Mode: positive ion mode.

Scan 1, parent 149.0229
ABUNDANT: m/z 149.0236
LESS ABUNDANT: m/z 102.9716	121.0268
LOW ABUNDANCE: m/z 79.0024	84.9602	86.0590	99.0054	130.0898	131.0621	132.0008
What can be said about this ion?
Best ion formula, uncertain: C8H5O3+. This scan alone may not settle the call. RT 115 s.

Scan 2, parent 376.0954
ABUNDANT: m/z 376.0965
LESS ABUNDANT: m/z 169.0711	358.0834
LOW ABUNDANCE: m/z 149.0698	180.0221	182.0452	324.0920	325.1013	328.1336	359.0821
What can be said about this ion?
Best ion formula, uncertain: C17H18N3O5S+. This scan alone may not settle the call. RT 154 s.

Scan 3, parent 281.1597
ABUNDANT: m/z 103.0389 [C4H7O3+]	131.0698 [C6H11O3+]
LESS ABUNDANT: m/z 89.0581	132.0717	133.0865
LOW ABUNDANCE: m/z 84.9568	120.0821	162.0992	163.0967 [C7H15O4+]	281.1580 [C12H25O7+ (precursor)]
Identity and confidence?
Likely formula C12H24O7 ([M+H]+, ion C12H25O7+). This scan alone may not settle the call. (p = 0.71). RT 160 s.
Structure candidates for C12H24O7 [M+H]+, most likely first: 0.12 CCOC(=O)COCCOCCOCCOCCO | 0.88 something else

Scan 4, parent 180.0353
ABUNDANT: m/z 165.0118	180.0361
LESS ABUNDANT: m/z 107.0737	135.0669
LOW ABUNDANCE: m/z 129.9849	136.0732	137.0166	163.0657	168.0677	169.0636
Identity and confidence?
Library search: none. No formula scored well. RT 167 s.

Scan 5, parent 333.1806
ABUNDANT: m/z 257.1663 [C16H21N2O+]	333.1812 [C18H25N2O4+ (precursor)]
LESS ABUNDANT: m/z 227.1171 [C14H15N2O+]	243.1504 [C15H19N2O+]	301.1575	302.1630 [C17H22N2O3+•]
LOW ABUNDANCE: m/z 137.0757	228.1265 [C14H16N2O+•]	240.1343 [C13H20O4+•]	258.1737 [C16H22N2O+•]
What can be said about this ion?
Best ion formula, uncertain: C18H25N2O4+. (p = 0.59). RT 226 s.

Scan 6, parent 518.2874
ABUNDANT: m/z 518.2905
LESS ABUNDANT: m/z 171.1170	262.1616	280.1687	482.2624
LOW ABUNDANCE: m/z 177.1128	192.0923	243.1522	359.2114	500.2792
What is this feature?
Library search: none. No formula scored well. Losses from the precursor: H2O to 500.2792. Fragments with one fitting formula: 171.1170 C13H15+. RT 256 s.

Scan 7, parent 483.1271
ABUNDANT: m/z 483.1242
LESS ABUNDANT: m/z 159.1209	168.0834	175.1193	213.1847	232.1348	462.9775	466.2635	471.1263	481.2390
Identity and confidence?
Composition C23H24NaO10+; not identified further. Another ion of the same compound would help confirm this. Much of the strong signal is not assigned to this ion. RT 280 s.

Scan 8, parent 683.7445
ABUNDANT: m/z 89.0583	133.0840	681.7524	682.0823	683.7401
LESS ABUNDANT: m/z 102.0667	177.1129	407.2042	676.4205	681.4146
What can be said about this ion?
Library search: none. No formula scored well. RT 365 s.

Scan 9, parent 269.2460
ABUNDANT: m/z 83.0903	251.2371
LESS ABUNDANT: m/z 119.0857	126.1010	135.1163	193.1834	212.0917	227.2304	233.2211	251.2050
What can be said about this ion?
Composition C17H33O2+; not identified further. This scan alone may not settle the call. Much of the strong signal is not assigned to this ion. RT 447 s.

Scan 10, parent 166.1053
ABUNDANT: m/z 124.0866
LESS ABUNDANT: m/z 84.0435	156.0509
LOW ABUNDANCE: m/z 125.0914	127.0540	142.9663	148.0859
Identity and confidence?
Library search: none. No formula scored well. RT 504 s.

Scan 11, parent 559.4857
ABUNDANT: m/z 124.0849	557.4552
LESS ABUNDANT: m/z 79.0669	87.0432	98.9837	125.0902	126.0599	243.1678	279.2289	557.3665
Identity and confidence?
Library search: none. No formula scored well. Fragments with one fitting formula: 87.0432 C4H7O2+. RT 538 s.

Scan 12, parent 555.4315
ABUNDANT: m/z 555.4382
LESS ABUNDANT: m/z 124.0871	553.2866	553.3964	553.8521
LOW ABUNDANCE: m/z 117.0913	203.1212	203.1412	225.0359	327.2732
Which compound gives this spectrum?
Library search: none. No formula scored well. Fragments with one fitting formula: 117.0913 C6H13O2+. RT 576 s.

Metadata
Species: Homo sapiens
Mass spectrometer: maXis impact HD
Method: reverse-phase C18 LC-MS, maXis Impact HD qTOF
Extract: 90% ethanol-water
Material: stool (fecal swab)
Study: American Gut Phase 1 - Metabolomics
